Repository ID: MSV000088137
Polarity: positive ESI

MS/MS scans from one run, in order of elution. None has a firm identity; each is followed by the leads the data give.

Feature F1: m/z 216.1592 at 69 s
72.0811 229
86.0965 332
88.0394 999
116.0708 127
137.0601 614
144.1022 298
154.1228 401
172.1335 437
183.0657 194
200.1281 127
Likely formula C11H21NO3 ([M+H]+, ion C11H22NO3+). (p = 0.74).
Peak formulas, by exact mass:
200.1281: C10H18NO3+
172.1335: C9H18NO2+
154.1228: C9H16NO+
144.1022: C7H14NO2+
116.0708: C5H10NO2+
88.0394: C3H6NO2+
86.0965: C5H12N+
72.0811: C4H10N+

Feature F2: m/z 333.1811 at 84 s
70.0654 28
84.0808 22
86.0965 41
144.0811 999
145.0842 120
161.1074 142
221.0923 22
Best ion formula, uncertain: C18H25N2O4+. (p = 0.65).
Peak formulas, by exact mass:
161.1074: C10H13N2+
144.0811: C10H10N+
86.0965: C5H12N+

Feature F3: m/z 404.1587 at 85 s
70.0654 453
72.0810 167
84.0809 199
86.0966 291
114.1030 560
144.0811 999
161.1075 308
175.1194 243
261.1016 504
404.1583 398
Low-mass fragments fit 161.1075 C10H13N2+, 144.0811 C10H10N+, 114.1030 C5H12N3+, 86.0966 C5H12N+, 84.0809 C5H10N+, 72.0810 C4H10N+, 70.0654 C4H8N+. Often a marker: 86.0966 (leucine or isoleucine immonium), 84.0809 (lysine or pipecolate immonium), 70.0654 (proline immonium); isomers are possible. No formula scored well. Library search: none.

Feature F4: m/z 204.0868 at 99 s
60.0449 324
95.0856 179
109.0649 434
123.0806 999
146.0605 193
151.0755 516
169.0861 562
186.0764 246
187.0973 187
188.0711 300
Best ion formula, uncertain: C8H14NO5+. This spectrum alone may not be enough to confirm it.

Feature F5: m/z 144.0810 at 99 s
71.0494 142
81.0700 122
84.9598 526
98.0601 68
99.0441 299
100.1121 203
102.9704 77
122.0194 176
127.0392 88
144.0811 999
Best ion formula, uncertain: C10H10N+. This spectrum alone may not be enough to confirm it. Some main peaks are unassigned, so the spectrum may be mixed.

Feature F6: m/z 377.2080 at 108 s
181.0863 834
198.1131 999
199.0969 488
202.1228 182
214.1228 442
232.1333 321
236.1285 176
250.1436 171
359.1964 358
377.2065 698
Best ion formula, uncertain: C20H29N2O5+. This scan alone may not settle the call. (p = 0.56).
Peak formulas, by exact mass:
377.2065: C20H29N2O5+ (precursor)
359.1964: C20H27N2O4+
250.1436: C14H20NO3+
236.1285: C13H18NO3+
232.1333: C14H18NO2+
214.1228: C14H16NO+
202.1228: C13H16NO+
199.0969: C10H15O4+
198.1131: C10H16NO3+
181.0863: C10H13O3+

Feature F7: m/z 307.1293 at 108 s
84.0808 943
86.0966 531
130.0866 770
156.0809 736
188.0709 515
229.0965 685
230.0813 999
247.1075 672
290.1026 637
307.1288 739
Best ion formula, uncertain: C15H19N2O5+. (p = 0.53).
Peak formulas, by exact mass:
307.1288: C15H19N2O5+ (precursor)
290.1026: C15H16NO5+
247.1075: C13H15N2O3+
230.0813: C13H12NO3+
229.0965: C13H13N2O2+
188.0709: C11H10NO2+
156.0809: C11H10N+
130.0866: C6H12NO2+
86.0966: C5H12N+
84.0808: C5H10N+

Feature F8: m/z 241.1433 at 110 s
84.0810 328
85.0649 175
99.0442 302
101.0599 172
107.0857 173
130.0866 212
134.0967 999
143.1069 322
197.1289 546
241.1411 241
Low-mass fragments fit 143.1069 C8H15O2+, 134.0967 C9H12N+, 107.0857 C8H11+, 101.0599 C5H9O2+, 99.0442 C5H7O2+, 85.0649 C5H9O+, 84.0810 C5H10N+. Often a marker: 84.0810 (lysine or pipecolate immonium); isomers are possible. No formula scored well. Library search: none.

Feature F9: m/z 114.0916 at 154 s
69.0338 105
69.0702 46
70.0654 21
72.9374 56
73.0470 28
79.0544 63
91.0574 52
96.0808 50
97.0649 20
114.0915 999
Likely formula C6H11NO ([M+H]+, ion C6H12NO+). (p = 0.74).
Chance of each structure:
Caprolactam, OC1=NCCCCC1 as [M+H]+ 18%
Leucine, CC(C)CC(N)C(=O)O as [M+H-H2O]+ 5%
Aminocaproic acid, NCCCCCC(=O)O as [M+H-H2O]+ 4%
something else 73%
Peak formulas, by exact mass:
114.0915: C6H12NO+ (precursor)
97.0649: C6H9O+
96.0808: C6H10N+
79.0544: C6H7+
70.0654: C4H8N+
69.0702: C5H9+
69.0338: C4H5O+

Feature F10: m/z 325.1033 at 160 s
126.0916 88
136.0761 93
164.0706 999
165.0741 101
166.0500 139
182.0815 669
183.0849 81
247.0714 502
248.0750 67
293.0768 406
Likely formula C14H16N2O7 ([M+H]+, ion C14H17N2O7+). (p = 0.74).
Chance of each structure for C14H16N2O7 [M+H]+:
CCOc1cc(NC(=O)C(=O)NCC(=O)O)ccc1C(=O)OC (in silico) 21%
something else 79%
Peak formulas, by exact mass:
293.0768: C13H13N2O6+
247.0714: C12H11N2O4+
182.0815: C9H12NO3+
166.0500: C8H8NO3+
164.0706: C9H10NO2+
136.0761: C8H10NO+
126.0916: C7H12NO+

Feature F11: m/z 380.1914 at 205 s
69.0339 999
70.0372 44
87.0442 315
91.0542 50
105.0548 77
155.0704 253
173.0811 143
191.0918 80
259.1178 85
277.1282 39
[M+NH4]+ of C16H26O9, probably CC(O)CC(=O)OC(C)CC(=O)OC(C)CC(=O)OC(C)CC(=O)O. (p = 0.78).
Chance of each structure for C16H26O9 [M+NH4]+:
CC(O)CC(=O)OC(C)CC(=O)OC(C)CC(=O)OC(C)CC(=O)O 78%
something else 22%
Peak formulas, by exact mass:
259.1178: C12H19O6+
191.0918: C8H15O5+
173.0811: C8H13O4+
155.0704: C8H11O3+
105.0548: C4H9O3+
91.0542: C7H7+
87.0442: C4H7O2+
69.0339: C4H5O+

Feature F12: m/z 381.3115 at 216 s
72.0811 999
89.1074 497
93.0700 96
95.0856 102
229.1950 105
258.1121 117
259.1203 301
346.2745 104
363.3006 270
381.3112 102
Likely formula C22H40N2O3 ([M+H]+, ion C22H41N2O3+). (p = 0.80).
Peak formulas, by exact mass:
381.3112: C22H41N2O3+ (precursor)
363.3006: C22H39N2O2+
346.2745: C22H36NO2+
95.0856: C7H11+
93.0700: C7H9+
89.1074: C4H13N2+
72.0811: C4H10N+

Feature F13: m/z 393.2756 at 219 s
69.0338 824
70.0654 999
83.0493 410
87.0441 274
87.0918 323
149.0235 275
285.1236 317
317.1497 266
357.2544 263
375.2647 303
Losses from the precursor: H2O to 375.2647, 2 H2O to 357.2544. Tentative formulas, best first: C22H37N2O4+ (83% of fragment height). If right, neutral C22H36N2O4, [M+H]+. If C22H37N2O4+: peaks explained: 375.2647 C22H35N2O3+, 357.2544 C22H33N2O2+, 149.0235 C8H5O3+, 87.0918 C4H11N2+, 87.0441 C4H7O2+, 83.0493 C5H7O+, 70.0654 C4H8N+, 69.0338 C4H5O+. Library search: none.

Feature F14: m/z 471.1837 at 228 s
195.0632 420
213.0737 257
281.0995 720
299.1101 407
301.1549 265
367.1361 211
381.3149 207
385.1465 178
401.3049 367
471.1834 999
No formula scored well. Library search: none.

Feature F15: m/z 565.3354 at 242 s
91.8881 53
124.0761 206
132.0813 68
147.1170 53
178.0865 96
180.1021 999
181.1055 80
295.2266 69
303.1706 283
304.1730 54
Low-mass fragments fit 147.1170 C11H15+, 132.0813 C9H10N+, 124.0761 C7H10NO+. No formula scored well. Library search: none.

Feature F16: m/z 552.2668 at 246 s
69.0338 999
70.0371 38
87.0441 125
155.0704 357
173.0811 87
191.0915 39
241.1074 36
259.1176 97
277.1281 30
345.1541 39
[M+NH4]+ of C24H38O13, probably CC(O)CC(=O)OC(C)CC(=O)OC(C)CC(=O)OC(C)CC(=O)OC(C)CC(=O)OC(C)CC(=O)O. (p = 0.79).
Chance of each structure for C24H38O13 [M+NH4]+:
CC(O)CC(=O)OC(C)CC(=O)OC(C)CC(=O)OC(C)CC(=O)OC(C)CC(=O)OC(C)CC(=O)O 79%
something else 21%
Peak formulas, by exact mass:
259.1176: C12H19O6+
173.0811: C8H13O4+
155.0704: C8H11O3+
87.0441: C4H7O2+
69.0338: C4H5O+

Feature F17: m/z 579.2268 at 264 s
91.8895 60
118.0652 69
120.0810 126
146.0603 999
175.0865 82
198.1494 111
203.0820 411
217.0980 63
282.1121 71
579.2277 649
Tentatively CC(C)c1c(C(=O)Nc2ccccc2)c(-c2ccccc2)c(-c2ccc(F)cc2)n1CCC(=O)CC(O)CC(=O)O or a related isomer (C33H33FN2O5, [M+Na]+). This ion alone may not settle the call. (p = 0.51).
Peak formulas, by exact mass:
579.2277: C33H33FN2NaO5+ (precursor)
198.1494: C11H20NO2+
146.0603: C9H8NO+
120.0810: C8H10N+
118.0652: C8H8N+

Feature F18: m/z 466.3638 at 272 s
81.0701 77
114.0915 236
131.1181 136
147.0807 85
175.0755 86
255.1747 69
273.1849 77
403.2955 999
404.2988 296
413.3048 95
Best ion formula, uncertain: C26H48N3O4+. This ion alone may not settle the call. (p = 0.74).
Peak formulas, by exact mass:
403.2955: C24H39N2O3+
255.1747: C18H23O+
175.0755: C11H11O2+
147.0807: C10H11O+
131.1181: C6H15N2O+
114.0915: C6H12NO+
81.0701: C6H9+

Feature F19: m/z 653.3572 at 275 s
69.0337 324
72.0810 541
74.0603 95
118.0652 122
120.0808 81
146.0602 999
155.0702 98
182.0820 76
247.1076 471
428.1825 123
Low-mass fragments fit 155.0702 C8H11O3+, 120.0808 C8H10N+, 118.0652 C8H8N+, 74.0603 C3H8NO+, 72.0810 C4H10N+, 69.0337 C4H5O+. No formula scored well. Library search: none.

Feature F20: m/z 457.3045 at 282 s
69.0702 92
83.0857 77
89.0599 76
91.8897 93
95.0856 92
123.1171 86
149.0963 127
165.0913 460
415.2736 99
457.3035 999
Low-mass fragments fit 165.0913 C10H13O2+, 149.0963 C10H13O+, 123.1171 C9H15+, 95.0856 C7H11+, 89.0599 C4H9O2+, 83.0857 C6H11+, 69.0702 C5H9+. Often a marker: 89.0599 (polyethylene glycol unit); isomers are possible. No formula scored well. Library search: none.

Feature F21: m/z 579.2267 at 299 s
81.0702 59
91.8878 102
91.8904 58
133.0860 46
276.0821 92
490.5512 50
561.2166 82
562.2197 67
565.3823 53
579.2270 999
Ion formula C33H33FN2NaO5+; adduct and structure open. This ion alone may not settle the call.

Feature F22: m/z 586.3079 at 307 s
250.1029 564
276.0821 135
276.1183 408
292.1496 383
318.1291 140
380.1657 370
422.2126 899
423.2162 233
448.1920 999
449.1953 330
Likely formula C35H40FN3O4 ([M+H]+, ion C35H41FN3O4+). Likely class: Pyrroles. (p = 0.83).
Peak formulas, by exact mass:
448.1920: C27H27FNO4+
292.1496: C20H19FN+
276.1183: C19H15FN+
250.1029: C17H13FN+

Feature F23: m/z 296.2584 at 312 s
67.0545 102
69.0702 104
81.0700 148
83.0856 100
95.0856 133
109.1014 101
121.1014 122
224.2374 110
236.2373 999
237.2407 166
Likely the lipid Cer 18:1;O2 (C18H35NO3, [M+H-H2O]+). (p = 0.84).
Peak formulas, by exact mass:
236.2373: C16H30N+
224.2374: C15H30N+
121.1014: C9H13+
109.1014: C8H13+
95.0856: C7H11+
83.0856: C6H11+
81.0700: C6H9+
69.0702: C5H9+
67.0545: C5H7+

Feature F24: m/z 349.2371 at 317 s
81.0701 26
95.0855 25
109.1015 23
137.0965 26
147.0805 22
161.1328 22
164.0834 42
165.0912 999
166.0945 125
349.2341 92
Tentatively 7'-Carboxy-alpha-chromanol, Cc1c(C)c2c(c(C)c1O)CCC(C)(CCCC(C)CCC(=O)O)O2 (C21H32O4, [M+H]+). (p = 0.67).
Chance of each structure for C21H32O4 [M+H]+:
7'-Carboxy-alpha-chromanol, Cc1c(C)c2c(c(C)c1O)CCC(C)(CCCC(C)CCC(=O)O)O2 67%
something else 33%
Peak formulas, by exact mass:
349.2341: C21H33O4+ (precursor)
165.0912: C10H13O2+

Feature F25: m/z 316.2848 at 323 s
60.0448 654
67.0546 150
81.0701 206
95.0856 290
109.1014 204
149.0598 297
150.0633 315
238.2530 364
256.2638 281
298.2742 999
Likely the lipid Cer 18:0;O2 (C18H37NO3, [M+H]+). (p = 0.74).
Peak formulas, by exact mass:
298.2742: C18H36NO2+
256.2638: C16H34NO+
238.2530: C16H32N+
109.1014: C8H13+
95.0856: C7H11+
81.0701: C6H9+
67.0546: C5H7+
60.0448: C2H6NO+

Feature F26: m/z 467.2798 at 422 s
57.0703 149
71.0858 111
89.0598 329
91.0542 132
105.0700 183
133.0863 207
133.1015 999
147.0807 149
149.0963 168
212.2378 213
Likely formula C29H38O5 ([M+H]+, ion C29H39O5+). (p = 0.82).
Chance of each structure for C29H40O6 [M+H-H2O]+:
CCCc1ccc(C2OC(C(O)CO)C3OC(c4ccc(CCC)cc4)OC(CCC)C3O2)cc1 11%
something else 89%
Peak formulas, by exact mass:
149.0963: C10H13O+
147.0807: C10H11O+
133.1015: C10H13+
105.0700: C8H9+
91.0542: C7H7+
71.0858: C5H11+
57.0703: C4H9+
